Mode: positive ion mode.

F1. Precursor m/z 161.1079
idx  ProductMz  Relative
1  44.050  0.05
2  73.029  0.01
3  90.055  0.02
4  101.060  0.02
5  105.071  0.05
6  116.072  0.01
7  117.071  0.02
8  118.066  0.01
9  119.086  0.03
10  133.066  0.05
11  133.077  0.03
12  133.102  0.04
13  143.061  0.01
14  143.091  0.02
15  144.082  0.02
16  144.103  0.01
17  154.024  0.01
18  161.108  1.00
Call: C10H13N2+; most likely C10H12N2 as [M+H]+. No structure assigned. Collision energy 20.

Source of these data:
MS platform: Thermo Orbitrap Exploris 480
This injection: material: feces; extract: 50% methanol, C18 solid phase extraction; clinical group: ME/CFS patient; condition: MECFS; chromatography: Reversed phase; CORTECS UPLC T3 (50 x 2.1mm, 1.6um)
Dataset: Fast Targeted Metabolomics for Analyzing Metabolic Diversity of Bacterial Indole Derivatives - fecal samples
